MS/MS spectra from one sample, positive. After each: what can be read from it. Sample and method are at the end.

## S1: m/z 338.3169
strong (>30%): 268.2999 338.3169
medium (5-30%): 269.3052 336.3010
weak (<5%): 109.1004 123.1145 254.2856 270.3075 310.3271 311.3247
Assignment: Tentative formulas, best first: C20H40N3O+ (score 0.53, explains 48%). If right, neutral C20H39N3O, [M+H]+. Observed at 5.8 min.

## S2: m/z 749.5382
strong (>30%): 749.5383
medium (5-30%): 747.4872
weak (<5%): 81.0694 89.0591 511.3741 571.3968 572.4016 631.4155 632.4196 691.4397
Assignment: Fragments with one fitting formula: 89.0591 C4H9O2+, 81.0694 C6H9+. Observed at 7.2 min.

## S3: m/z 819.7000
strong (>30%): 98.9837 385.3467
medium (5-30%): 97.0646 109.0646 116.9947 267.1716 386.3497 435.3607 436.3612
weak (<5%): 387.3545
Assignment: Tentative composition C56H92NaO2+. Another ion of the same compound would help confirm this. Confidence 0.57. Observed at 9.0 min.
Peaks:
- 97.0646 C6H9O+
- 109.0646 C7H9O+
- 267.1716 C17H24NaO+
- 385.3467 C27H45O+
- 435.3607 C31H47O+

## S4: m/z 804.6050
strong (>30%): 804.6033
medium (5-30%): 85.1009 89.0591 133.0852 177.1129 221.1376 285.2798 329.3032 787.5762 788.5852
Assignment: Likely formula C40H82O14 ([M+NH4]+, ion C40H86NO14+). Confidence 0.76. Observed at 6.4 min.
Possible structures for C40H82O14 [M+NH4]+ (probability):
- CCCCCCCCCCCCCCOCCOCCOCCOCCOCCOCCOCCOCCOCCOCCOCCOCCOCCO, p=40%
- something else, p=60%
Peaks:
- 85.1009 C6H13+
- 89.0591 C4H9O2+
- 133.0852 C6H13O3+
- 221.1376 C10H21O5+
- 787.5762 C40H83O14+ (NH3 lost)
- 804.6033 C40H86NO14+ (precursor)

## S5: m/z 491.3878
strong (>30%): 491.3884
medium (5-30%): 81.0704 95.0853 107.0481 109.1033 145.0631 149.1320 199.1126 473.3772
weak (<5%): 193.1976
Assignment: Fragments with one fitting formula: 149.1320 C11H17+, 95.0853 C7H11+. Observed at 8.6 min.

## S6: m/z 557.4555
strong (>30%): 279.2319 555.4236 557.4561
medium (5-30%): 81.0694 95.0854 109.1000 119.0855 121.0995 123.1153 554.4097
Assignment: Tentative composition C36H61O4+. Observed at 8.3 min.

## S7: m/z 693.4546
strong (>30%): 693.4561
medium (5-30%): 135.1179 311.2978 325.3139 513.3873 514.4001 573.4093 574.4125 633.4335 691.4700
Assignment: No annotation. Observed at 7.7 min.

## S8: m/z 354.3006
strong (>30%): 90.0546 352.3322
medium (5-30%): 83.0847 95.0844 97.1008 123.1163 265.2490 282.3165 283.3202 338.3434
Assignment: Tentatively the lipid FA 18:1 amide of alanine (C21H39NO3, [M+H]+). Confidence 0.58. Observed at 6.3 min.
Peaks:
- 83.0847 C6H11+
- 90.0546 C3H8NO2+
- 95.0844 C7H11+
- 97.1008 C7H13+
- 123.1163 C9H15+

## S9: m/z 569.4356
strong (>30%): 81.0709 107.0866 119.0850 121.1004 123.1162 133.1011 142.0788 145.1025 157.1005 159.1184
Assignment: Likely Zeaxanthin, CC(C=CC=C(C)C=CC1=C(C)CC(O)CC1(C)C)=CC=CC=C(C)C=CC=C(C)C=CC1=C(C)CC(O)CC1(C)C or a close isomer (C40H56O2, [M+H]+). Confidence 0.76. Observed at 8.3 min.
Possible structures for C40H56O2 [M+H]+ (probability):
- Zeaxanthin, CC(C=CC=C(C)C=CC1=C(C)CC(O)CC1(C)C)=CC=CC=C(C)C=CC=C(C)C=CC1=C(C)CC(O)CC1(C)C, p=41%
- Isozeaxanthin, CC(C=CC=C(C)C=CC1=C(C)C(O)CCC1(C)C)=CC=CC=C(C)C=CC=C(C)C=CC1=C(C)C(O)CCC1(C)C, p=3%
- something else, p=56%
Peaks:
- 119.0850 C9H11+
- 121.1004 C9H13+
- 123.1162 C9H15+
- 133.1011 C10H13+
- 157.1005 C12H13+

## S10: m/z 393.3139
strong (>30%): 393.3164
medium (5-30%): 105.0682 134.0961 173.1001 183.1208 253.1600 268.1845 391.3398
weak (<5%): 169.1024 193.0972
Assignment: Tentative composition C28H41O+. This scan alone may not settle the call. Observed at 8.6 min.

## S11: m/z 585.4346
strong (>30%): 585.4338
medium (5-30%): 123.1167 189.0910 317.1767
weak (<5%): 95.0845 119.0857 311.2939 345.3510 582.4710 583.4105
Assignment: Fragments with one fitting formula: 123.1167 C9H15+, 119.0857 C9H11+. Observed at 8.0 min.

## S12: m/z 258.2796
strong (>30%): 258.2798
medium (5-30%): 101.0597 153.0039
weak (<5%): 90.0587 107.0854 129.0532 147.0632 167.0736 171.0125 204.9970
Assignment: Not annotated. Observed at 4.5 min.

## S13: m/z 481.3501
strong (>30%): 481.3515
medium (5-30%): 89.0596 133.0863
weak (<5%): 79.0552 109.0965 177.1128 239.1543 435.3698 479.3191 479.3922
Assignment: Fragments with one fitting formula: 89.0596 C4H9O2+. Observed at 7.0 min.

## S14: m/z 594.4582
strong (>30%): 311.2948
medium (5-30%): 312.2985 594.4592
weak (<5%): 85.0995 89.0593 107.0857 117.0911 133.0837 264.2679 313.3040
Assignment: Tentative formulas, best first: C31H64NO9+ (score 0.62, explains 60%). If right, neutral C31H60O9, [M+NH4]+. Observed at 7.9 min.

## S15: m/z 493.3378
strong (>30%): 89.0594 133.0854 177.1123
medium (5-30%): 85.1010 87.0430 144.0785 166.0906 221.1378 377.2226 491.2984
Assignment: Fragments with one fitting formula: 133.0854 C6H13O3+, 89.0594 C4H9O2+, 85.1010 C6H13+. Observed at 6.3 min.

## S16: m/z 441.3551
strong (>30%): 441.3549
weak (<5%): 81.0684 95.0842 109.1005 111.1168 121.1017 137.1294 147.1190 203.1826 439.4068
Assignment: Composition C24H50NaO5+; not identified further. Another ion of the same compound would help confirm this. Observed at 7.3 min.

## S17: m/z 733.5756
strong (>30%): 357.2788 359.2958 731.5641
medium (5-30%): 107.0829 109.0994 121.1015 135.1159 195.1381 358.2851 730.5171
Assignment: Fragments with one fitting formula: 121.1015 C9H13+. Observed at 8.4 min.

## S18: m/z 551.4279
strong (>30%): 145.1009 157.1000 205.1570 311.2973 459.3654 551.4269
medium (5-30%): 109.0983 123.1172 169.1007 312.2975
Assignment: Fragments with one fitting formula: 169.1007 C13H13+, 145.1009 C11H13+. Observed at 8.3 min.

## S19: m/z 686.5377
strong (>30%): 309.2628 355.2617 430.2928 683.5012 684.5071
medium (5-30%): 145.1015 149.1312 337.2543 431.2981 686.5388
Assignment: Not annotated. Observed at 8.9 min.

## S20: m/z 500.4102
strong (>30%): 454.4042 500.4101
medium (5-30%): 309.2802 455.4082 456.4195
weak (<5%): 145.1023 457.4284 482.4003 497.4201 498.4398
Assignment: Precursor loses CO2 to 456.4195, CH2O2 to 454.4042. Observed at 7.0 min.

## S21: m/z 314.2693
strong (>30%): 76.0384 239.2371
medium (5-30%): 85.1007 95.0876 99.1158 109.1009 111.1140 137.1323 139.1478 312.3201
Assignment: Tentatively N-palmitoylglycine, CCCCCCCCCCCCCCCC(=O)NCC(=O)O or a related isomer (C18H35NO3, [M+H]+). Confidence 0.58. Observed at 5.9 min.
Possible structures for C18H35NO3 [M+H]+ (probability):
- N-palmitoylglycine, CCCCCCCCCCCCCCCC(=O)NCC(=O)O, p=58%
- something else, p=42%
Peaks:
- 76.0384 C2H6NO2+
- 85.1007 C6H13+
- 99.1158 C7H15+
- 109.1009 C8H13+
- 137.1323 C10H17+ (C8H19NO3 lost)
- 139.1478 C10H19+ (C8H17NO3 lost)
- 239.2371 C16H31O+ (C2H5NO2 lost)

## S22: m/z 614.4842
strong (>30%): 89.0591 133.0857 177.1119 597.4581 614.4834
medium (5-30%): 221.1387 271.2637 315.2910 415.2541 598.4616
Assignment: Composition C31H68NO10+; not identified further. Confidence 0.98. Observed at 6.1 min.
Peaks:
- 89.0591 C4H9O2+
- 133.0857 C6H13O3+
- 177.1119 C8H17O4+
- 221.1387 C10H21O5+
- 315.2910 C22H37N+•
- 415.2541 C18H39O10+ (C13H29N lost)
- 614.4834 C31H68NO10+ (precursor)

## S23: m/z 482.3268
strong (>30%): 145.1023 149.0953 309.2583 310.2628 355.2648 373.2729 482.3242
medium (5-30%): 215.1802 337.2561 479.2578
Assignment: Tentative composition C30H44NO4+. This scan alone may not settle the call. Observed at 4.7 min.

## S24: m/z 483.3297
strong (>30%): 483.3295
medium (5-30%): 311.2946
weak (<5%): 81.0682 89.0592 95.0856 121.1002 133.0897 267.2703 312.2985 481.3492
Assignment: Fragments with one fitting formula: 95.0856 C7H11+, 89.0592 C4H9O2+. Tentative formulas, best first: C31H47O2S+ (score 0.10, explains 34%). Observed at 7.3 min.

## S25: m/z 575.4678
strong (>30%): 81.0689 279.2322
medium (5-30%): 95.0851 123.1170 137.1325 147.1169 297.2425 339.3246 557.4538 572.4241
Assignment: Likely formula C36H62O5 ([M+H]+, ion C36H63O5+). Confidence 0.74. Observed at 8.3 min.
Possible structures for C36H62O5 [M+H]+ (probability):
- CCCCCC1OC1CC=CCCCCCCCC(=O)OC(=O)CCCCCCCC=CCC1OC1CCCCC (in silico), p=13%
- something else, p=87%
Peaks:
- 81.0689 C6H9+
- 95.0851 C7H11+
- 123.1170 C9H15+
- 137.1325 C10H17+
- 147.1169 C11H15+
- 279.2322 C18H31O2+
- 297.2425 C18H33O3+
- 339.3246 C22H43O2+
- 557.4538 C36H61O4+ (H2O lost)

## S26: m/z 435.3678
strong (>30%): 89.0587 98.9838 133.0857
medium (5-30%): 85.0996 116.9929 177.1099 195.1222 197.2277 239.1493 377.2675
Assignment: Composition C24H51O6+; not identified further. This scan alone may not settle the call. Observed at 6.5 min.

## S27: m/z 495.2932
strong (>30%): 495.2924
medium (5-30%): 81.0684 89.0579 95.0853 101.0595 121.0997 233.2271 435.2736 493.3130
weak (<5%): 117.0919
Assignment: Tentative composition C25H44NaO8+. This scan alone may not settle the call. Observed at 6.3 min.

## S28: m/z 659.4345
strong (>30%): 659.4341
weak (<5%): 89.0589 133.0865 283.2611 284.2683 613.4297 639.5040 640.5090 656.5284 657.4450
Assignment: Tentative composition C33H64NaO11+. Another ion of the same compound would help confirm this. Observed at 7.2 min.

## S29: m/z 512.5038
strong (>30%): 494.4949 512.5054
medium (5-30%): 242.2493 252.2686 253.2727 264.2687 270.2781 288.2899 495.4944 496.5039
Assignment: Tentative composition C32H66NO3+. This spectrum alone may not be enough to confirm it. Observed at 9.0 min.

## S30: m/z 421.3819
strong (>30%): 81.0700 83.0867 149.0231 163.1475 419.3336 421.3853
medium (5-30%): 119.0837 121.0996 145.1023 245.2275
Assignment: Fragments with one fitting formula: 163.1475 C12H19+, 81.0700 C6H9+. Observed at 8.4 min.

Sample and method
Source: Homo sapiens
Acquired on: maXis
Study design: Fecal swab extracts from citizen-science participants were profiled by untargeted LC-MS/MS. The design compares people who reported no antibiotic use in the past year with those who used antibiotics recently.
Extract: 90% ethanol
Material: feces (swab extract)
Method: RP C18 LC-MS/MS positive, maXis qTOF
Title: AMG 500 antibiotics 09222016
Tags: Fecal, American Gut, antibiotic
